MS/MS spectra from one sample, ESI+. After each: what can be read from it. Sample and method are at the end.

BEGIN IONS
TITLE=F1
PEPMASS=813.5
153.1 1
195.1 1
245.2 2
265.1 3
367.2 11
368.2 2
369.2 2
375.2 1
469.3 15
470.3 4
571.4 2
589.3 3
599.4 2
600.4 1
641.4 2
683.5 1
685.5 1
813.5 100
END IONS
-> Tentatively oligomycin A, CCC1C=CC=CCC(C)C(O)C(C)(O)C(=O)C(C)C(O)C(C)C(=O)C(C)C(O)C(C)C=CC(=O)OC2C(C)C(CC1)OC1(CCC(C)C(CC(C)O)O1)C2C (C45H74O11, [M+Na]+). Likely class: Macrolides and analogues. Estimated probability 0.64. Elutes at 267 s.
Ranked candidates for C45H74O11 [M+Na]+: oligomycin A, CCC1C=CC=CCC(C)C(O)C(C)(O)C(=O)C(C)C(O)C(C)C(=O)C(C)C(O)C(C)C=CC(=O)OC2C(C)C(CC1)OC1(CCC(C)C(CC(C)O)O1)C2C (64%) | CCC1C=CC=CCC(C)C(O)C(C)(O)C(=O)C(C)C(O)C(C)C(=O)C(C)C(O)C(C)C=CC(=O)OC2C(C)C(CC1)OC1(CCCC(CC(C)O)O1)C2CC (9%) | CCC1C2CCC(C)C=CC=CCC(C)C(O)C(C)(O)C(=O)C(C)C(O)C(C)C(=O)C(C)C(O)C(C)C=CC(=O)OC1C(C)C1(CCC(C)C(CC(C)O)O1)O2 (3%) | other (24%)

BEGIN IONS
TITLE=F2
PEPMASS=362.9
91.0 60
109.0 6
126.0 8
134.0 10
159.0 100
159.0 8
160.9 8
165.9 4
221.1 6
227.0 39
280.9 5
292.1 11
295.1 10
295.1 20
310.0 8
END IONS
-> Likely inorganic or metal-containing ion. Estimated probability 0.80. Elutes at 419 s.

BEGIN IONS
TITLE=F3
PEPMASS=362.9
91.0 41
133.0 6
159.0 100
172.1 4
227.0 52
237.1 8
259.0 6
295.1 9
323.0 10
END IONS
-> Likely inorganic or metal-containing ion. Estimated probability 0.80. Elutes at 433 s.

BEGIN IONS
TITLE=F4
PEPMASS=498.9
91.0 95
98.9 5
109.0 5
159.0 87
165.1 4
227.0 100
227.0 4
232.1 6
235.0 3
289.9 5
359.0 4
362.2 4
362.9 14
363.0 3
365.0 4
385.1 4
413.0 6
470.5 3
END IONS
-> Likely salt cluster ion: C7H3O10F6Na6+. Estimated probability 0.96. Elutes at 457 s.

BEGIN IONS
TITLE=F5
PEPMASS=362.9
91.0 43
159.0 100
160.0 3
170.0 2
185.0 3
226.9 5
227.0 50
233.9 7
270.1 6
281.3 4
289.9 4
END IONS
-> Likely inorganic or metal-containing ion. Estimated probability 0.80. Elutes at 434 s.

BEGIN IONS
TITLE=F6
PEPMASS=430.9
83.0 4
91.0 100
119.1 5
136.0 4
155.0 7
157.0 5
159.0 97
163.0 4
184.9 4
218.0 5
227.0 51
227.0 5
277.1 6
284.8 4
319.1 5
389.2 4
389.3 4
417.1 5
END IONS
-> Likely inorganic or metal-containing ion. Estimated probability 0.80. Elutes at 424 s.

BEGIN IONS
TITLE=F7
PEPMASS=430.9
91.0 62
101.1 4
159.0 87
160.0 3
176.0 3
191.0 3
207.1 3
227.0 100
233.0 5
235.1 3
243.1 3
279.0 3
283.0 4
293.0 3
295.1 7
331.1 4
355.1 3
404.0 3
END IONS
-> Likely inorganic or metal-containing ion. Estimated probability 0.80. Elutes at 453 s.

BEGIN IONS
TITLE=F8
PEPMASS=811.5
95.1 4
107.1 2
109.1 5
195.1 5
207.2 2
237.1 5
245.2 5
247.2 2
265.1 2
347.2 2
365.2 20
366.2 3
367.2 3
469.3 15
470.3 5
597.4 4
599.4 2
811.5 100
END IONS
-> Ion C45H72NaO11+, likely [M+Na]+ of C45H72O11; structure open. Likely class: Macrolides and analogues. Estimated probability 0.75. Elutes at 271 s.
Ranked candidates for C45H72O11 [M+Na]+: CCC1C=CC=CCC(C)C(O)C(C)(O)C(=O)C(C)C(O)C(C)C(=O)C(C)C(O)C(C)C=CC(=O)OC2C(C)C(CC1)OC1(CCC(C)C(=CC(C)O)O1)C2C (16%) | CCC1C=CC=CCC(C)C(O)C(C)(O)C(=O)C(C)C(=O)C(C)C(=O)C(C)C(O)C(C)C=CC(=O)OC2C(C)C(CC1)OC1(CCC(C)C(CC(C)O)O1)C2C (in silico) (8%) | CCC1C=CC=CCC(C)C(O)C(C)(O)C(=O)C(C)C(O)C(C)C(=O)C(C)C(=O)C(C)C=CC(=O)OC2C(C)C(CC1)OC1(CCC(C)C(CC(C)O)O1)C2C (in silico) (6%) | other (70%)

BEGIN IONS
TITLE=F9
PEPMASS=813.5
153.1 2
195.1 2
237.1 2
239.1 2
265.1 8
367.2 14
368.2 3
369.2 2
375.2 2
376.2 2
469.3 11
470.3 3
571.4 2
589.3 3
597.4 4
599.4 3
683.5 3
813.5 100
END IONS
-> Tentatively oligomycin A, CCC1C=CC=CCC(C)C(O)C(C)(O)C(=O)C(C)C(O)C(C)C(=O)C(C)C(O)C(C)C=CC(=O)OC2C(C)C(CC1)OC1(CCC(C)C(CC(C)O)O1)C2C (C45H74O11, [M+Na]+). Likely class: Macrolides and analogues. Estimated probability 0.61. Elutes at 264 s.
Ranked candidates for C45H74O11 [M+Na]+: oligomycin A, CCC1C=CC=CCC(C)C(O)C(C)(O)C(=O)C(C)C(O)C(C)C(=O)C(C)C(O)C(C)C=CC(=O)OC2C(C)C(CC1)OC1(CCC(C)C(CC(C)O)O1)C2C (61%) | CCC1C=CC=CCC(C)C(O)C(C)(O)C(=O)C(C)C(O)C(C)C(=O)C(C)C(O)C(C)C=CC(=O)OC2C(C)C(CC1)OC1(CCCC(CC(C)O)O1)C2CC (9%) | CCC1C2CCC(C)C=CC=CCC(C)C(O)C(C)(O)C(=O)C(C)C(O)C(C)C(=O)C(C)C(O)C(C)C=CC(=O)OC1C(C)C1(CCC(C)C(CC(C)O)O1)O2 (3%) | other (27%)

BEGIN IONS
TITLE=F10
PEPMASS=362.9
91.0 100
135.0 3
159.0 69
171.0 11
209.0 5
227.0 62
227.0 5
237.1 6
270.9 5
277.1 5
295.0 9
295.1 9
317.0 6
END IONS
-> Likely salt cluster ion: C2H9O10SNa6+. Estimated probability 0.97. Elutes at 448 s.

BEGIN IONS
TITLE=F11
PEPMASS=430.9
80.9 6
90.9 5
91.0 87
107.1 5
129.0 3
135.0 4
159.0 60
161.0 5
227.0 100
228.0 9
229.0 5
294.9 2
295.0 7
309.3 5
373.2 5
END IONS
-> Likely inorganic or metal-containing ion. Estimated probability 0.80. Elutes at 441 s.

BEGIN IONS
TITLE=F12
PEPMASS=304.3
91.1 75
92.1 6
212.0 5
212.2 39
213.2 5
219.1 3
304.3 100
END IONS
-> Ion formula probably C21H38N+. Likely class: Benzene and substituted derivatives. Estimated probability 0.75. Elutes at 462 s.

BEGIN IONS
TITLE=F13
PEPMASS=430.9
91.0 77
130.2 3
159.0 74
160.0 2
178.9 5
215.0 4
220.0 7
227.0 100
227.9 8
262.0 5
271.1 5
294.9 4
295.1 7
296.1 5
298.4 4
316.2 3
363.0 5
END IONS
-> Likely inorganic or metal-containing ion. Estimated probability 0.80. Elutes at 454 s.

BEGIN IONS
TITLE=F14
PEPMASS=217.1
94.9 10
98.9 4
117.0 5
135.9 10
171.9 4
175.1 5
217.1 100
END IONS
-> Likely inorganic or metal-containing ion. This scan alone may not settle the call. Estimated probability 0.69. Elutes at 364 s.

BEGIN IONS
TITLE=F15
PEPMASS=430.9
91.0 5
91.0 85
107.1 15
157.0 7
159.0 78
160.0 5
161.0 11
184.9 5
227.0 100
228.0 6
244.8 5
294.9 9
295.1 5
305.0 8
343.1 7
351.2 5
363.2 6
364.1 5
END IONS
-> Likely inorganic or metal-containing ion. Estimated probability 0.80. Elutes at 417 s.

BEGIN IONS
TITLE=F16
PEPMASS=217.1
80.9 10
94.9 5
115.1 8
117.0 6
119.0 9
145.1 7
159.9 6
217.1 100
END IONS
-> Likely inorganic or metal-containing ion. This scan alone may not settle the call. Estimated probability 0.72. Elutes at 370 s.

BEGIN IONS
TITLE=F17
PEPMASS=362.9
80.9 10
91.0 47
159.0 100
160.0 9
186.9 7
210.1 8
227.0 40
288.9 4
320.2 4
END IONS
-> Likely salt cluster ion: C2H9O10SNa6+. Estimated probability 0.97. Elutes at 418 s.

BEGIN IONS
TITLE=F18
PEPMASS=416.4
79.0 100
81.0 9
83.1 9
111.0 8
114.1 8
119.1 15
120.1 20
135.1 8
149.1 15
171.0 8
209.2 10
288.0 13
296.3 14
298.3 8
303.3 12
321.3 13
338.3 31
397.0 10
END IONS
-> Ion formula probably C27H46NO2+. This scan alone may not settle the call. Elutes at 318 s.

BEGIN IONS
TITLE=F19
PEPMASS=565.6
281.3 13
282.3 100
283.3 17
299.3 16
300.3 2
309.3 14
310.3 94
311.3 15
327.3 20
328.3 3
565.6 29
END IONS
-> Ion formula probably C36H73N2O2+. This scan alone may not settle the call. Estimated probability 0.71. Elutes at 338 s.
Ranked candidates for C36H72N2O2 [M+H]+: N-[2-(hexadecanoylamino)ethyl]octadecanamide, CCCCCCCCCCCCCCCCCC(=O)NCCNC(=O)CCCCCCCCCCCCCCC (45%) | other (55%)

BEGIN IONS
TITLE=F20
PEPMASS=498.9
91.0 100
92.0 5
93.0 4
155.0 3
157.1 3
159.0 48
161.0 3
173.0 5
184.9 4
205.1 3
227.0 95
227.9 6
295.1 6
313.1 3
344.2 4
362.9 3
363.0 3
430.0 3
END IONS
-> Likely salt cluster ion: C7H3O10F6Na6+. Estimated probability 0.96. Elutes at 458 s.

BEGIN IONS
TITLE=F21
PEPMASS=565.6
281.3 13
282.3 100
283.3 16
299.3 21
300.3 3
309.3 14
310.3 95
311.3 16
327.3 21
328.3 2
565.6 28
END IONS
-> Ion C36H73N2O2+, likely [M+H]+ of C36H72N2O2; structure open. This scan alone may not settle the call. Estimated probability 0.70. Elutes at 339 s.
Ranked candidates for C36H72N2O2 [M+H]+: N-[2-(hexadecanoylamino)ethyl]octadecanamide, CCCCCCCCCCCCCCCCCC(=O)NCCNC(=O)CCCCCCCCCCCCCCC (45%) | other (55%)

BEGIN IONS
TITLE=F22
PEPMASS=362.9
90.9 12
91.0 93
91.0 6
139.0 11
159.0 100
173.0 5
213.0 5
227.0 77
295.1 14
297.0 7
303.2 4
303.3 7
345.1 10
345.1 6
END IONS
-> Likely inorganic or metal-containing ion. Estimated probability 0.80. Elutes at 446 s.

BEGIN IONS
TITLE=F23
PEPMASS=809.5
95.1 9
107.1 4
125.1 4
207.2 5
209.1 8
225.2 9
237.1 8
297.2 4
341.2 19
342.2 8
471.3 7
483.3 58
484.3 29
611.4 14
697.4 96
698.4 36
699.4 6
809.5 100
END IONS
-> Ion C45H70NaO11+, likely [M+Na]+ of C45H70O11; structure open. Estimated probability 0.89. Elutes at 261 s.

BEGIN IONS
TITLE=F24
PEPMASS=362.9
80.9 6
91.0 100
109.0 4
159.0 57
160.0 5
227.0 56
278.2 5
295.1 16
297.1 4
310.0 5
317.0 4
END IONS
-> Likely inorganic or metal-containing ion. Estimated probability 0.80. Elutes at 447 s.

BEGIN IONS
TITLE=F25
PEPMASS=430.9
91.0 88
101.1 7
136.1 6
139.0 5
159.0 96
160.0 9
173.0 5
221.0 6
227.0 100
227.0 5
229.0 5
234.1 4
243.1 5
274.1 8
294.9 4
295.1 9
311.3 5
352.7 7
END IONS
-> Likely inorganic or metal-containing ion. Estimated probability 0.80. Elutes at 426 s.

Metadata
Instrument: Maxis II HD Bruker q-TOF
Study design: A library of pure natural product standards isolated from various species was analyzed by untargeted LC-MS/MS in positive ion mode to build spectral libraries. of 96-well plates were pooled by column, and blank runs are included.
Preparation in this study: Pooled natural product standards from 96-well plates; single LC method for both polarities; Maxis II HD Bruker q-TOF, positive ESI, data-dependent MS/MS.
Run details: run type: standard
Dataset: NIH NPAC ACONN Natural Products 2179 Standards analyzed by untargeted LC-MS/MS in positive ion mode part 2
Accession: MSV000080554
